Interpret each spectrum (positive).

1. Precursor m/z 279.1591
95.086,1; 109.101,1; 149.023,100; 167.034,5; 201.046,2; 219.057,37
Likely Dibutyl phthalate, CCCCOC(=O)c1ccccc1C(=O)OCCCC or a close isomer (C16H22O4, [M+H]+). Class: Benzene and substituted derivatives. Elutes at 713 s.
Structure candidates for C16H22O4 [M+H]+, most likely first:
  Dibutyl phthalate, CCCCOC(=O)c1ccccc1C(=O)OCCCC, p=0.81
  Diisobutyl phthalate, CC(C)COC(=O)c1ccccc1C(=O)OCC(C)C, p=0.06
  none of these, p=0.13
Peak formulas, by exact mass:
  149.023: C8H5O3+
  167.034: C8H7O4+

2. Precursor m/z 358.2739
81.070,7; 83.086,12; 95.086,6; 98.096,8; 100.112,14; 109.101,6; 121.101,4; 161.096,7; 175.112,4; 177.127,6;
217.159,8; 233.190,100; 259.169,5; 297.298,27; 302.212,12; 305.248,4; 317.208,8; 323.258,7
C23H36NO2+; most likely C23H35NO2 as [M+H]+. No structure assigned. Elutes at 620 s.
Peak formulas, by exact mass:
  81.070: C6H9+
  83.086: C6H11+
  95.086: C7H11+
  98.096: C6H12N+
  100.112: C6H14N+
  109.101: C8H13+
  121.101: C9H13+
  161.096: C11H13O+
  177.127: C12H17O+
  217.159: C15H21O+
  233.190: C16H25O+
  259.169: C17H23O2+ (C6H13N lost)
  302.212: C19H28NO2+ (C4H8 lost)

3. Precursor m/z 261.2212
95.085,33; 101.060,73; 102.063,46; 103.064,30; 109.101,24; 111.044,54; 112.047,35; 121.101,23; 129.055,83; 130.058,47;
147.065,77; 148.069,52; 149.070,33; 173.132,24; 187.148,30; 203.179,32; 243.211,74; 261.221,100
The ion is C18H29O+. Elutes at 606 s.

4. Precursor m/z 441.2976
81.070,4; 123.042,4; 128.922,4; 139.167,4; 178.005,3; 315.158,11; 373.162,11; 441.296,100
Best ion formula, uncertain: C26H42NaO4+. Elutes at 734 s.

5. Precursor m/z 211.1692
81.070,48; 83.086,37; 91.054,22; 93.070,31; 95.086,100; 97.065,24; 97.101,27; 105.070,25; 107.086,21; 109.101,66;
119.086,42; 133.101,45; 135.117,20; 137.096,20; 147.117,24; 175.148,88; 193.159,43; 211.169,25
Probably FA 13:1;O, C13H24O3, as [M+H-H2O]+. Elutes at 500 s.
Peak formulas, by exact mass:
  81.070: C6H9+
  83.086: C6H11+
  91.054: C7H7+
  93.070: C7H9+
  95.086: C7H11+
  97.065: C6H9O+
  97.101: C7H13+
  105.070: C8H9+
  107.086: C8H11+
  109.101: C8H13+
  133.101: C10H13+ (C3H10O2 lost)
  135.117: C10H15+ (C3H8O2 lost)
  137.096: C9H13O+ (C4H10O lost)
  147.117: C11H15+ (C2H8O2 lost)
  175.148: C13H19+ (2 H2O lost)
  193.159: C13H21O+ (H2O lost)
  211.169: C13H23O2+ precursor

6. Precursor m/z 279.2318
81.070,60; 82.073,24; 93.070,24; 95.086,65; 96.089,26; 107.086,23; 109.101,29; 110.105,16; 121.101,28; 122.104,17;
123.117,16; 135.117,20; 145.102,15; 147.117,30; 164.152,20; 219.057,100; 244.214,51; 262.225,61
The ion is C18H31O2+. Elutes at 491 s.

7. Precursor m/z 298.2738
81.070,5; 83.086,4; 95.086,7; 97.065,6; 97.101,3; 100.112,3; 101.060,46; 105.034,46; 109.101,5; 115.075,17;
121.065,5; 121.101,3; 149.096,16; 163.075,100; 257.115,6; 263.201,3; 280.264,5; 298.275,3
The ion is C18H36NO2+. Elutes at 576 s.

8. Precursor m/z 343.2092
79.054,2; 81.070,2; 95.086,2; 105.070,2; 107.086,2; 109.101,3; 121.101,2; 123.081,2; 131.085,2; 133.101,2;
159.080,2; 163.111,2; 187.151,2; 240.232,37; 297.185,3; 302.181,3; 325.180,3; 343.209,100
Small ions: 133.101 C10H13+, 109.101 C8H13+, 105.070 C8H9+, 95.086 C7H11+, 81.070 C6H9+. Formula: undetermined. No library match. Elutes at 534 s.

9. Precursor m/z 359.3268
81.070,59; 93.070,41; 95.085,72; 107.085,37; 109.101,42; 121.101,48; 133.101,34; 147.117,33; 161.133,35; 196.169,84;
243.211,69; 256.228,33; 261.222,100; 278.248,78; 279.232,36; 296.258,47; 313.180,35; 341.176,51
Small ions: 147.117 C11H15+, 133.101 C10H13+, 121.101 C9H13+, 109.101 C8H13+, 107.085 C8H11+, 95.085 C7H11+, 93.070 C7H9+, 81.070 C6H9+. Formula candidates: C20H43N2O3+ 0.30. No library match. Elutes at 477 s.

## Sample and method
Source given for the study: environmental samples
Acquired on: Q Exactive
Study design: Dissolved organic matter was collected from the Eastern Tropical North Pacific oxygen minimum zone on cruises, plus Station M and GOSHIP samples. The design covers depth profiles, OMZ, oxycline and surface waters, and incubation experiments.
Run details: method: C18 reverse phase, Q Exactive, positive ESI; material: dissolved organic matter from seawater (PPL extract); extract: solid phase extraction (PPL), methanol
Title: Lab ETNP 2017 and 2018
